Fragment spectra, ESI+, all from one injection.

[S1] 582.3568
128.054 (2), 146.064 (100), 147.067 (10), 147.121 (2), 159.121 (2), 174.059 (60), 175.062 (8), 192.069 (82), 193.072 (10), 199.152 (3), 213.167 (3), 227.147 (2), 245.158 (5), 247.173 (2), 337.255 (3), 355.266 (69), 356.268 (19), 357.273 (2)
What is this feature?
Best ion formula, uncertain: C30H50N3O6S+. What was isolated is the M+2 isotope of that ion. Estimated probability 0.57. RT 6.3 min.

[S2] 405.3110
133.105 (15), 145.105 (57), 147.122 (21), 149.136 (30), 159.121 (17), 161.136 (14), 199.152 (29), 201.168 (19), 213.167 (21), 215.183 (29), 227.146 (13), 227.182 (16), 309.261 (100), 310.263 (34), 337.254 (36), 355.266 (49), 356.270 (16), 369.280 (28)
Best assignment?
Best ion formula, uncertain: C27H42NaO+. Another ion of the same compound would help confirm this. Some main peaks are unassigned, so the spectrum may be mixed. RT 6.8 min.

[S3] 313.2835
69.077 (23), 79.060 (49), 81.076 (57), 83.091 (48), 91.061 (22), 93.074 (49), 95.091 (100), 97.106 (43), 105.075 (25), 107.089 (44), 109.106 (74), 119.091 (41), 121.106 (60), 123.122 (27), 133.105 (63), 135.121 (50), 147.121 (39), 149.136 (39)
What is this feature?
Best ion formula, uncertain: C18H37N2O2+. This scan alone may not settle the call. Some main peaks are unassigned, so the spectrum may be mixed. RT 7.8 min.

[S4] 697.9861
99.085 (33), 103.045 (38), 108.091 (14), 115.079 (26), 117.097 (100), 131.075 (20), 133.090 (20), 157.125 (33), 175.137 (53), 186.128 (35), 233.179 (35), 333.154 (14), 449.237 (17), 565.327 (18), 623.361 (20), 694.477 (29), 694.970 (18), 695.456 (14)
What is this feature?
No annotation. RT 8.0 min.

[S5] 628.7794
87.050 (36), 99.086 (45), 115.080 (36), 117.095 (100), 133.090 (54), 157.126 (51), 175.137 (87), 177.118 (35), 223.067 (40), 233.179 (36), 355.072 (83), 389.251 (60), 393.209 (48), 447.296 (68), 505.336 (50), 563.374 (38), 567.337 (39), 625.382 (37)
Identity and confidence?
Likely siloxane background ion. This scan alone may not settle the call. Estimated probability 0.93. RT 9.0 min.

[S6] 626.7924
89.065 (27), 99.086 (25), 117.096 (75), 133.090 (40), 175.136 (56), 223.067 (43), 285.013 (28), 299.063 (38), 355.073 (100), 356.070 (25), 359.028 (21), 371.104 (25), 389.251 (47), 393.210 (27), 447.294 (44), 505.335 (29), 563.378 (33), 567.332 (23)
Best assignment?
Likely siloxane background ion. This scan alone may not settle the call. Estimated probability 0.93. RT 9.0 min.

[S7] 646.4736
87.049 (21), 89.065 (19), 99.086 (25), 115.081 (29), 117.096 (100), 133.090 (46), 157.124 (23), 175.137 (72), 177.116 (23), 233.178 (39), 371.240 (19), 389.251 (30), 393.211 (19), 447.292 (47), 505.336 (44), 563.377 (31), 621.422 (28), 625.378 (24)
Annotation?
Unassigned. RT 9.2 min.

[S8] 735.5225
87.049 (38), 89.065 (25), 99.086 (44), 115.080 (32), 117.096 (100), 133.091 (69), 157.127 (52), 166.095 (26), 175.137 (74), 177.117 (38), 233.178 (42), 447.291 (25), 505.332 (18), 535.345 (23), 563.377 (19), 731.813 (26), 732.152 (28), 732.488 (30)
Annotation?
Not annotated. RT 9.7 min.

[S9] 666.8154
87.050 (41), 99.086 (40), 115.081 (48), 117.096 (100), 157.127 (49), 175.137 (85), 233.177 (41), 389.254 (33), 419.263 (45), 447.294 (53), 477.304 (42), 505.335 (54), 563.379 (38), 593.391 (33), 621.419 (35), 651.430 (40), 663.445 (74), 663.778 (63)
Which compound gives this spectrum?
Likely inorganic or metal-containing ion. This scan alone may not settle the call. Estimated probability 0.67. RT 10.0 min.

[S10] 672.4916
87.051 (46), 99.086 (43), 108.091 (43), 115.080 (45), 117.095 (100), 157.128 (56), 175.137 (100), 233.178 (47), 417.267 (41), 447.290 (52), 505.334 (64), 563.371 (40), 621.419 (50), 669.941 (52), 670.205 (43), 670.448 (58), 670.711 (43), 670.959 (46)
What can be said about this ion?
Best ion formula, uncertain: C33H70NO12+. This spectrum alone may not be enough to confirm it. Some main peaks are unassigned, so the spectrum may be mixed. RT 11.3 min.

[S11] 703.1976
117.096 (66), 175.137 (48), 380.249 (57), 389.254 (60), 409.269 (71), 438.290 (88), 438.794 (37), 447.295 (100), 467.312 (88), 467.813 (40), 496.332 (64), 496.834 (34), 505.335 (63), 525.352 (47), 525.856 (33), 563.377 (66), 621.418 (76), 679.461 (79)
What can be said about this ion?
Unassigned. RT 11.5 min.

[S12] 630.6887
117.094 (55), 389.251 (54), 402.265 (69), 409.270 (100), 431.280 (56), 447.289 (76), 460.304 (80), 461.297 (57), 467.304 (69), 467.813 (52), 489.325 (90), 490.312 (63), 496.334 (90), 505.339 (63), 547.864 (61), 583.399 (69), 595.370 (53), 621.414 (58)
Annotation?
Likely inorganic or metal-containing ion. This scan alone may not settle the call. Estimated probability 0.78. RT 11.6 min.

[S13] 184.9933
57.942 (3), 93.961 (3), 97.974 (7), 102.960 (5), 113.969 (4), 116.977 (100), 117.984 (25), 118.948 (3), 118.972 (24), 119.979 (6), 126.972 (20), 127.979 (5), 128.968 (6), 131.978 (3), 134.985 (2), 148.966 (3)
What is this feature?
Likely inorganic or metal-containing ion. Estimated probability 0.80. RT 12.4 min.

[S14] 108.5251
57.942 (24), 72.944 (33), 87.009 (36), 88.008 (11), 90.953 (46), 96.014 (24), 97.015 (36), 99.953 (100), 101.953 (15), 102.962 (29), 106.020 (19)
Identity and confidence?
Likely inorganic or metal-containing ion. Estimated probability 0.80. RT 12.4 min.

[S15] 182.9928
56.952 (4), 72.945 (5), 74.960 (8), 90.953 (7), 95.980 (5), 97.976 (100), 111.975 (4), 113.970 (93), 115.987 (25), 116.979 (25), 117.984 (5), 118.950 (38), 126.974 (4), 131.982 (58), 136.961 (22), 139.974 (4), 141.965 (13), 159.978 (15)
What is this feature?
Likely inorganic or metal-containing ion. Estimated probability 0.80. RT 12.5 min.

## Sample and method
Organism or sample type: Mus musculus
MS platform: impact
Latitude and longitude as deposited: 32.84 N, 117.26 W
Material: feces
Method: LC-MS C18 positive ESI, maXis Impact
Extract: 50% methanol
Health: healthy
Treatment: uninfected control
Infection phase: post
Time: day 17 post-infection
Keywords: Chagas, fecal, Trypanosoma cruzi
Repository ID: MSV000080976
